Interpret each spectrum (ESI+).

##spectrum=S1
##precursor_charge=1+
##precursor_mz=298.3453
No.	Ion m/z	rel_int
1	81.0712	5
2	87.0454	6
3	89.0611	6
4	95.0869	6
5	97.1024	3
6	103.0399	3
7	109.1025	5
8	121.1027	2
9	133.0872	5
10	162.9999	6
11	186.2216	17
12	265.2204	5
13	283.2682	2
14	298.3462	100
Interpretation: Best ion formula, uncertain: C20H44N+. A better scan would help confirm this. It comes off at 395 s.

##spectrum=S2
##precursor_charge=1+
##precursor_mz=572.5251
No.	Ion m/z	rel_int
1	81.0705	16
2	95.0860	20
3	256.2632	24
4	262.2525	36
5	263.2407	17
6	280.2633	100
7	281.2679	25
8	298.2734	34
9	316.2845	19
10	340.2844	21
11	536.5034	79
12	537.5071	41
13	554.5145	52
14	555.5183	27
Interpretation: A weak lead: Cer 34:0;O4, C34H69NO5, [M+H]+. Confidence 0.60. It comes off at 402 s.
Peak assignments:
- m/z 554.5145 C34H68NO4+ (H2O lost)
- m/z 536.5034 C34H66NO3+ (2 H2O lost)
- m/z 316.2845 C18H38NO3+
- m/z 280.2633 C18H34NO+
- m/z 256.2632 C16H34NO+
- m/z 95.0860 C7H11+
- m/z 81.0705 C6H9+

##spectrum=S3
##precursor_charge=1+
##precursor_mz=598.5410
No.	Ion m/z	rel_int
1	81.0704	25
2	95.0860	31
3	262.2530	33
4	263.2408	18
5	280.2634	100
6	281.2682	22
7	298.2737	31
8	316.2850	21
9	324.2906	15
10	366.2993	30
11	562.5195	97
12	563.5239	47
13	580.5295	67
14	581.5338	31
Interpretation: A weak lead: Cer 36:1;O4, C36H71NO5, [M+H]+. Confidence 0.55. It comes off at 405 s.
Peak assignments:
- m/z 580.5295 C36H70NO4+ (H2O lost)
- m/z 562.5195 C36H68NO3+ (2 H2O lost)
- m/z 324.2906 C20H38NO2+
- m/z 316.2850 C18H38NO3+
- m/z 298.2737 C18H36NO2+
- m/z 280.2634 C18H34NO+
- m/z 262.2530 C18H32N+
- m/z 95.0860 C7H11+
- m/z 81.0704 C6H9+

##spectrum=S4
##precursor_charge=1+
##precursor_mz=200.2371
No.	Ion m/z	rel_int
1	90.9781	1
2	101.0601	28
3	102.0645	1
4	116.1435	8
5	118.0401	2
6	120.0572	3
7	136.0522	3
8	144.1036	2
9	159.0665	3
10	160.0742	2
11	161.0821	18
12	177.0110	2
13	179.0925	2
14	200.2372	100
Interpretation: Low-mass fragments fit 116.1435 C7H18N+. Formula: undetermined. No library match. It comes off at 411 s.

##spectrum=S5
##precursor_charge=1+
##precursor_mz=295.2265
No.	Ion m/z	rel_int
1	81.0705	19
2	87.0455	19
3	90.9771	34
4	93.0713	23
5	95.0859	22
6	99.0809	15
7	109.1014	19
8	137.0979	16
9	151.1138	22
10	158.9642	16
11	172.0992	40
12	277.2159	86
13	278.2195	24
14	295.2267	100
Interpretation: Composition C18H31O3+; not identified further. It comes off at 411 s.

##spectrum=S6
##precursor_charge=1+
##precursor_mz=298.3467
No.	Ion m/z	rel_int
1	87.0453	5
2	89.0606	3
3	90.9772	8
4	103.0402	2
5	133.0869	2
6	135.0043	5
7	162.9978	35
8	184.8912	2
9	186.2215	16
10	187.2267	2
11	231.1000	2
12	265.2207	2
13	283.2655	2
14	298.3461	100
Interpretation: Best ion formula, uncertain: C20H44N+. It comes off at 427 s.

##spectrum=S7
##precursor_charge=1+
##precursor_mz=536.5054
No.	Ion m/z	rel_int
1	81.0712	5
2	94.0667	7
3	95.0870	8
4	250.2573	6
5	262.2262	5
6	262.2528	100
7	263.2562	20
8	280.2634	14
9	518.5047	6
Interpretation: C34H66NO3+; most likely C34H65NO3 as [M+H]+. No structure assigned. A better scan would help confirm this. Confidence 0.82. It comes off at 429 s.
Peak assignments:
- m/z 280.2634 C18H34NO+
- m/z 262.2528 C18H32N+

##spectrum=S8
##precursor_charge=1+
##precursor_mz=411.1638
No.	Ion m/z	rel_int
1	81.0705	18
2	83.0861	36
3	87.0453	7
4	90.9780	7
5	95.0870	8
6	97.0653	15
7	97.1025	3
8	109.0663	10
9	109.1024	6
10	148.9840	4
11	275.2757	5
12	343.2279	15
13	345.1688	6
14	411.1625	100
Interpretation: Low-mass fragments fit 97.0653 C6H9O+, 83.0861 C6H11+, 81.0705 C6H9+. Formula: undetermined. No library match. It comes off at 436 s.

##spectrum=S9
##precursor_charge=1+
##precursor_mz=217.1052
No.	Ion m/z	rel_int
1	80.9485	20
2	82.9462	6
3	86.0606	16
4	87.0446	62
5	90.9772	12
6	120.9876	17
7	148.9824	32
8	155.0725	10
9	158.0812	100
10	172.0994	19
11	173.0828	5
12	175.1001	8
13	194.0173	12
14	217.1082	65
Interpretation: Low-mass fragments fit 86.0606 C4H8NO+. Formula: undetermined. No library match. It comes off at 438 s.

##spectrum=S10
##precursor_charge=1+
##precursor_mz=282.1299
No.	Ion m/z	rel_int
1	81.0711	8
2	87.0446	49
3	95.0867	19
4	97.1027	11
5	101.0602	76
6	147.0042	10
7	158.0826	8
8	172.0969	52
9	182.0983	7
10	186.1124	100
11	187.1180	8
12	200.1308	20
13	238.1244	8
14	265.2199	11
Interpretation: Low-mass fragments fit 101.0602 C5H9O2+, 87.0446 C4H7O2+. Formula: undetermined. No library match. It comes off at 439 s.

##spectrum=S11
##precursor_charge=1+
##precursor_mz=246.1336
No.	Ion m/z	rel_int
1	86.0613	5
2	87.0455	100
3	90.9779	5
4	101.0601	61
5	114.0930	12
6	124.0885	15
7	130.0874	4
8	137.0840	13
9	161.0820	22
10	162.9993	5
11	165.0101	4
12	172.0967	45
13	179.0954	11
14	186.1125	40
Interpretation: C11H20NO5+; most likely C11H19NO5 as [M+H]+. No structure assigned. Class: Carboxylic acids and derivatives. Confidence 0.89. It comes off at 440 s.
Peak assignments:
- m/z 186.1125 C9H16NO3+ (C2H4O2 lost)
- m/z 179.0954 C10H13NO2+•
- m/z 172.0967 C8H14NO3+ (C3H6O2 lost)
- m/z 161.0820 C7H13O4+ (C4H7NO lost)
- m/z 137.0840 C8H11NO+•
- m/z 130.0874 C6H12NO2+ (C5H8O3 lost)
- m/z 101.0601 C5H9O2+ (C6H11NO3 lost)
- m/z 86.0613 C4H8NO+ (C7H12O4 lost)
Possible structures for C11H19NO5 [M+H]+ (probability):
- CCC(=O)OCCN(CCOC(C)=O)C(C)=O (in silico) 0.14
- CCC(=O)N(CCOC(C)=O)CCOC(C)=O (in silico) 0.05
- not listed 0.81

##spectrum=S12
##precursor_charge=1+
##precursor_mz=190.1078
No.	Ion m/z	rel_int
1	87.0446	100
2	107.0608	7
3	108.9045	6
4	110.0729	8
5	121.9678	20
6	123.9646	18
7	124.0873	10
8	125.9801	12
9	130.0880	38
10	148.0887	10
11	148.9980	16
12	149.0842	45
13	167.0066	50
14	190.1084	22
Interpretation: Composition C8H16NO4+; not identified further. Much of the strong signal is not assigned to this ion. It comes off at 442 s.

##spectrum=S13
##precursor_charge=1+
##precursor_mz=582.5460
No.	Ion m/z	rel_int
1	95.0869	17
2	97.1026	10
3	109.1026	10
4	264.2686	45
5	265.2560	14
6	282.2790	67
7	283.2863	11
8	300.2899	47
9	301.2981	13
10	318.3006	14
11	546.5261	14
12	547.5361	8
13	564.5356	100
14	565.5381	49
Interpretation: A weak lead: Cer 36:1;O3, C36H71NO4, [M+H]+. Confidence 0.54. It comes off at 443 s.
Peak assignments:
- m/z 564.5356 C36H70NO3+ (H2O lost)
- m/z 546.5261 C36H68NO2+ (2 H2O lost)
- m/z 318.3006 C18H40NO3+
- m/z 300.2899 C18H38NO2+
- m/z 282.2790 C18H36NO+
- m/z 264.2686 C18H34N+

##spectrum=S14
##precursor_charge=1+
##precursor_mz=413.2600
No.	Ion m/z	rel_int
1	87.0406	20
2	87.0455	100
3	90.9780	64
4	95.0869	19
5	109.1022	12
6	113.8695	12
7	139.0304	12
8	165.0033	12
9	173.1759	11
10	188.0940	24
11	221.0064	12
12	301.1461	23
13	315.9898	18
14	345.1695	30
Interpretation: Low-mass fragments fit 173.1759 C8H21N4+, 109.1022 C8H13+. Formula: undetermined. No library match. It comes off at 444 s.

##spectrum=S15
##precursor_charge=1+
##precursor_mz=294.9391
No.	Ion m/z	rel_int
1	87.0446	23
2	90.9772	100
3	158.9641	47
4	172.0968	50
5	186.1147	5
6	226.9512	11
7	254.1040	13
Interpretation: Reads as inorganic or metal-containing ion. Confidence 0.80. It comes off at 460 s.

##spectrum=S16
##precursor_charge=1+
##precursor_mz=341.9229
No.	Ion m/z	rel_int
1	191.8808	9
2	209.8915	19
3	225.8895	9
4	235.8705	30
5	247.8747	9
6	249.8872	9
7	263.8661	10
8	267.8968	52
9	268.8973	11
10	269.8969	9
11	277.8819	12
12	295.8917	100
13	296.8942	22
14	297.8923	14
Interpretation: Reads as inorganic or metal-containing ion. Confidence 0.80. It comes off at 469 s.

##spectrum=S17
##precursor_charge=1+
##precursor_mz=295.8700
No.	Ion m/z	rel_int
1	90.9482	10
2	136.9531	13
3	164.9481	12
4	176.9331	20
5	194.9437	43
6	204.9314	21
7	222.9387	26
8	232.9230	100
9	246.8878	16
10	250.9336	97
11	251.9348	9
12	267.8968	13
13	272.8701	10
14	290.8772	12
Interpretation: Reads as inorganic or metal-containing ion. Confidence 0.80. It comes off at 469 s.

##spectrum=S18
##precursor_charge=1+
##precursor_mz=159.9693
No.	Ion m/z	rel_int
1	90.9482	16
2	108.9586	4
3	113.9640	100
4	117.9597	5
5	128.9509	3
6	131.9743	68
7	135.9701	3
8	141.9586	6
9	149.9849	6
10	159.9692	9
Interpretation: Reads as inorganic or metal-containing ion. Confidence 0.80. It comes off at 471 s.

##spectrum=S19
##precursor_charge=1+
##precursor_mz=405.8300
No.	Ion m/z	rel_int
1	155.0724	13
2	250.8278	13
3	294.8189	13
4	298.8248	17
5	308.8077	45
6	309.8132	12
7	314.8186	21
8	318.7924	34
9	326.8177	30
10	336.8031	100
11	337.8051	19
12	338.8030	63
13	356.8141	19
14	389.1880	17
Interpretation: Reads as inorganic or metal-containing ion. Confidence 0.80. It comes off at 471 s.

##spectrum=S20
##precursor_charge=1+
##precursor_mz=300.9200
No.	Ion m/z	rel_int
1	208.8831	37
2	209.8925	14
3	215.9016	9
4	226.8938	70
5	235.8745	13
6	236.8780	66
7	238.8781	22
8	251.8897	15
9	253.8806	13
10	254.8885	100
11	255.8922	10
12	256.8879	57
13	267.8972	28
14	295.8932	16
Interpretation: Reads as inorganic or metal-containing ion. Confidence 0.80. It comes off at 472 s.

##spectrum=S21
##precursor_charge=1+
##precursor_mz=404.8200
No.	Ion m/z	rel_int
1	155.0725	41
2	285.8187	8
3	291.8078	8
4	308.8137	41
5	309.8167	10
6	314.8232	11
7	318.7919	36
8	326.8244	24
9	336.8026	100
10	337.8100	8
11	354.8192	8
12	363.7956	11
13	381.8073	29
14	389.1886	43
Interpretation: Reads as inorganic or metal-containing ion. Confidence 0.80. It comes off at 477 s.

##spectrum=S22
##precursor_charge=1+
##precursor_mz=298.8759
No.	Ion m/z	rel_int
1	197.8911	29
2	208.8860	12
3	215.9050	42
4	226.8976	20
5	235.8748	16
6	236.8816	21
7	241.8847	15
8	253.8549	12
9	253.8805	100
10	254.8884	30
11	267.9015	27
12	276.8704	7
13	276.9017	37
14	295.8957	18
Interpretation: Reads as inorganic or metal-containing ion. Confidence 0.80. It comes off at 481 s.

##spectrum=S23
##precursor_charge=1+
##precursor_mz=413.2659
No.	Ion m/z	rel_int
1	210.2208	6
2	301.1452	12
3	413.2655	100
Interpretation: Composition C24H38NaO4+; not identified further. A better scan would help confirm this. It comes off at 514 s.

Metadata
Sample origin: Zea mays
Acquired on: Q-Exactive
Study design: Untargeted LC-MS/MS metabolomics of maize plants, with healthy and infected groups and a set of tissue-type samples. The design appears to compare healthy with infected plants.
This injection: method: Q-Exactive LC-MS/MS
Data set: 3D-Maize I
Tags: Maize, Metabolomics, LC-MS/MS
